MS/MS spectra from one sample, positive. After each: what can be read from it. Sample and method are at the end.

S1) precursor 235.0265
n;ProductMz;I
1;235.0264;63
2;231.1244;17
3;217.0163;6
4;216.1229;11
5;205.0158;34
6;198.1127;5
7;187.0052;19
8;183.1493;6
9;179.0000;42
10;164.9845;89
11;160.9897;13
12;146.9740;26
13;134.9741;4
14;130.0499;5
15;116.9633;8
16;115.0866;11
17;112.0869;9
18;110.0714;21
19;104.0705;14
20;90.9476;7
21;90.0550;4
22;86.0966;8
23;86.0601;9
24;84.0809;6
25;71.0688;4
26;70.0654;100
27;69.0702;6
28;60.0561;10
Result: Ranked ion formulas (unconfirmed): C11H8ClN2O2+ (53% of fragment height); C10H8N2O3P+ (58% of fragment height). If right, neutral C11H7ClN2O2, [M+H]+. If C11H8ClN2O2+: main product ions: 217.0163 C11H6ClN2O+, 205.0158 C10H6ClN2O+, 179.0000 C8H4ClN2O+. Losses from the precursor: CH2O to 205.0158. Observed at 125 s.

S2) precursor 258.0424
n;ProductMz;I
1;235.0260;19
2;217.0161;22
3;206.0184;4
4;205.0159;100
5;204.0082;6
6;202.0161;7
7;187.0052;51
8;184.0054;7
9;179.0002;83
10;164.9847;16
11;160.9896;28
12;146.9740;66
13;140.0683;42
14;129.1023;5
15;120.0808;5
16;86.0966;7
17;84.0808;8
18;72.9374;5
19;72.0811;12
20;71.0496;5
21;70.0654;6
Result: Small ions: 84.0808 C5H10N+, 72.0811 C4H10N+, 70.0654 C4H8N+. Observed at 125 s.

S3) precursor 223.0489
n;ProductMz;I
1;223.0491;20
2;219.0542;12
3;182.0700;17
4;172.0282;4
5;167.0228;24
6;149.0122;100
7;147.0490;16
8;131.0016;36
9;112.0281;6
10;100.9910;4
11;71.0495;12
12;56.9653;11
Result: Likely calcium adduct ion: CaC7H14NO3Na+. Confidence 0.57. Observed at 127 s.

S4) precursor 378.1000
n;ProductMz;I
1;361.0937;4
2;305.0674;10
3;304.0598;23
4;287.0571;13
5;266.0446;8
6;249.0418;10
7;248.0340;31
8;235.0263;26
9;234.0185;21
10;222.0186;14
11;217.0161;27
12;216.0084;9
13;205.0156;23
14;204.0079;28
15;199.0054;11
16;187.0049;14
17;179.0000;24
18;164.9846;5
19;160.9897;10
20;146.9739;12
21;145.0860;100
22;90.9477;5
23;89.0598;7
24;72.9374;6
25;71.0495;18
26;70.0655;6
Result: Small ions: 145.0860 C7H13O3+, 89.0598 C4H9O2+, 71.0495 C4H7O+, 70.0655 C4H8N+. Observed at 128 s.

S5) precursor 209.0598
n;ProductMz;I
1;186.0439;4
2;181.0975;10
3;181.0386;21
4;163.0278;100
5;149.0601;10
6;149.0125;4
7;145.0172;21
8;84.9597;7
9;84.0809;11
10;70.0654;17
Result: Small ions: 84.0809 C5H10N+, 70.0654 C4H8N+. Commonly read as 70.0654 (proline immonium), though other structures fit. Observed at 129 s.

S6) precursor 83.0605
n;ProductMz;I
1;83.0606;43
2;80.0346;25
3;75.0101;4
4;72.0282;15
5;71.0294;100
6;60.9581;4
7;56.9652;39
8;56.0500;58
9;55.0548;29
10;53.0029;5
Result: Ion formula probably C4H7N2+. The call may need more than this one scan. Much of the strong signal is not assigned to this ion. Observed at 129 s.

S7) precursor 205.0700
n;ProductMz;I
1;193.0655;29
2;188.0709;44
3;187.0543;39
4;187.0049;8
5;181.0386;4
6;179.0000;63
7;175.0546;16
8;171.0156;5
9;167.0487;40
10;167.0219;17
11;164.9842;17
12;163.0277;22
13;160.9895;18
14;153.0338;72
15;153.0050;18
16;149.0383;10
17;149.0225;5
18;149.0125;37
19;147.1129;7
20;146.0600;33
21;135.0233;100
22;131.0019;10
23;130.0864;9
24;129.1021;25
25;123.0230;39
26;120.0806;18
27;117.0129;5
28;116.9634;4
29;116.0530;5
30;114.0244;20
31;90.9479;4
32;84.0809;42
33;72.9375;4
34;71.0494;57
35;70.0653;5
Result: Small ions: 84.0809 C5H10N+, 71.0494 C4H7O+. Commonly read as 84.0809 (lysine or pipecolate immonium), though other structures fit. Observed at 130 s.

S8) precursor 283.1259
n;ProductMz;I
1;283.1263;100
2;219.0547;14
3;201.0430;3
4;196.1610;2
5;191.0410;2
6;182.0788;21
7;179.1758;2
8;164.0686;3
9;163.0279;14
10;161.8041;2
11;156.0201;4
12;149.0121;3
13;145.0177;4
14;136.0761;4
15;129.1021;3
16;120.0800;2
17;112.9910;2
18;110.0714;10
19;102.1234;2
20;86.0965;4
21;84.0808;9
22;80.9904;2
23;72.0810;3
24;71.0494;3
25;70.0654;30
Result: Small ions: 86.0965 C5H12N+, 84.0808 C5H10N+, 72.0810 C4H10N+, 71.0494 C4H7O+, 70.0654 C4H8N+. Commonly read as 84.0808 (lysine or pipecolate immonium), 70.0654 (proline immonium), though other structures fit. Observed at 130 s.

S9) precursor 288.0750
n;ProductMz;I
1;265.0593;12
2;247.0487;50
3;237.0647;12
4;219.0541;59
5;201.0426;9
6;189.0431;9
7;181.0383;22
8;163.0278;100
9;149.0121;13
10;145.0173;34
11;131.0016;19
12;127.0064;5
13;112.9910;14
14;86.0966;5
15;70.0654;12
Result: Reads as metal adduct ion. Confidence 0.60. Observed at 132 s.

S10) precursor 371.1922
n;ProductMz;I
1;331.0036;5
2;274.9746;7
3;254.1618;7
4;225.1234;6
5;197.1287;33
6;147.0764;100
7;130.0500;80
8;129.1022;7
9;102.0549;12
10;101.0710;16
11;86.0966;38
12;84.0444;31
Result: C16H27N4O6+; most likely C16H26N4O6 as [M+H]+. No structure assigned. Class: Carboxylic acids and derivatives. Confidence 0.80. Observed at 133 s.
Possible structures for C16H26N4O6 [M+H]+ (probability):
CC(C)CC(NC(=O)C1CCC(=O)N1)C(=O)NC(CCC(N)=O)C(=O)O (in silico) 0.07
CCC(C)C(NC(=O)C1CCC(=O)N1)C(=O)NC(CCC(N)=O)C(=O)O (in silico) 0.05
not listed 0.88
Annotated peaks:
m/z 225.1234 C11H17N2O3+ (C5H10N2O3 lost)
m/z 197.1287 C10H17N2O2+ (C6H10N2O4 lost)
m/z 147.0764 C5H11N2O3+
m/z 130.0500 C5H8NO3+
m/z 129.1022 C6H13N2O+
m/z 102.0549 C4H8NO2+
m/z 101.0710 C4H9N2O+
m/z 86.0966 C5H12N+
m/z 84.0444 C4H6NO+

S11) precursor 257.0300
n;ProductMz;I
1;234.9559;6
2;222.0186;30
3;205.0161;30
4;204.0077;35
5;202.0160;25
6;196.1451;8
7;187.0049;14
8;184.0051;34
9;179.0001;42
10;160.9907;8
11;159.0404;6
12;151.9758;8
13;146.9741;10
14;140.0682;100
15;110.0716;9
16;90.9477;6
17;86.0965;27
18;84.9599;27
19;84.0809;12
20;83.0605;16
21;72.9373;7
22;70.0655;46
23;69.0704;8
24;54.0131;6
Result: Likely iron adduct ion: FeC10H17O2S+. Confidence 0.75. Observed at 135 s.

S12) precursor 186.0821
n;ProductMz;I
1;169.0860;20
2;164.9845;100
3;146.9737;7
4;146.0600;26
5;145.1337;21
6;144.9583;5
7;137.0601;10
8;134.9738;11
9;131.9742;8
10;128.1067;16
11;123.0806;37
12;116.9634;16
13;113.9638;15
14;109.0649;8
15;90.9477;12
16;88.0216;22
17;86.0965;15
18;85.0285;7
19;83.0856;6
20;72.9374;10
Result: Small ions: 123.0806 C8H11O+, 109.0649 C7H9O+. Observed at 138 s.

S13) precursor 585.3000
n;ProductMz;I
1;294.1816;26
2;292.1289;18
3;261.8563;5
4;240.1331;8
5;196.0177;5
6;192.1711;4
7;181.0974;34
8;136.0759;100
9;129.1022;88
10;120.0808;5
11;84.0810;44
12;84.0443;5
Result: Small ions: 136.0759 C8H10NO+, 129.1022 C6H13N2O+, 84.0810 C5H10N+. Commonly read as 136.0759 (tyrosine immonium), 84.0810 (lysine or pipecolate immonium), though other structures fit. Observed at 139 s.

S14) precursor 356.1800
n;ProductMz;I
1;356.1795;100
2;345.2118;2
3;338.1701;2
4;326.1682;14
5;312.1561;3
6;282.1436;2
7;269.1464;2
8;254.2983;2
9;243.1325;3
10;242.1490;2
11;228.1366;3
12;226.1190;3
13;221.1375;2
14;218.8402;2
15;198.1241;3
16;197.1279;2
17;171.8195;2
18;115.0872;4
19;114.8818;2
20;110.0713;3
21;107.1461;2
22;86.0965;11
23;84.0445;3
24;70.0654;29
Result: Ranked ion formulas (unconfirmed): C20H26N3OS+ (53% of fragment height). Small ions: 115.0872 C5H11N2O+, 110.0713 C5H8N3+, 86.0965 C5H12N+, 84.0445 C4H6NO+, 70.0654 C4H8N+. Commonly read as 86.0965 (leucine or isoleucine immonium), 70.0654 (proline immonium), though other structures fit. Observed at 140 s.

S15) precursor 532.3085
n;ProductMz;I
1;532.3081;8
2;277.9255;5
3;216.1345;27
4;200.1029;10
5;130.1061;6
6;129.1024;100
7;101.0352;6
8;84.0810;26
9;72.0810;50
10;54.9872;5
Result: Small ions: 129.1024 C6H13N2O+, 84.0810 C5H10N+, 72.0810 C4H10N+. Commonly read as 84.0810 (lysine or pipecolate immonium), though other structures fit. Observed at 147 s.

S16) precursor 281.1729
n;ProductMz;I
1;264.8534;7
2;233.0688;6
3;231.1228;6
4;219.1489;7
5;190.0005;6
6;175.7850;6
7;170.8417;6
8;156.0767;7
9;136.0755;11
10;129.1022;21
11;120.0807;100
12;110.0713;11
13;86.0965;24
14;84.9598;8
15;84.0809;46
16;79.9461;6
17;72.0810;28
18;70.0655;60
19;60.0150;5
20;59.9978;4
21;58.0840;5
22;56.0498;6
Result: Small ions: 156.0767 C6H10N3O2+, 129.1022 C6H13N2O+, 120.0807 C8H10N+, 110.0713 C5H8N3+, 86.0965 C5H12N+, 84.0809 C5H10N+, 72.0810 C4H10N+, 70.0655 C4H8N+, 56.0498 C3H6N+. Commonly read as 120.0807 (phenylalanine immonium), 86.0965 (leucine or isoleucine immonium), 84.0809 (lysine or pipecolate immonium), though other structures fit. Observed at 153 s.

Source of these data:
Source: Escherichia coli
Instrument: Q Exactive
Preparation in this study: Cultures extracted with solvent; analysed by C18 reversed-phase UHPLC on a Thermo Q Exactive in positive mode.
Method: C18 RP-UHPLC positive, Q Exactive
Title: cheese cultures - Jan 2018
Accession: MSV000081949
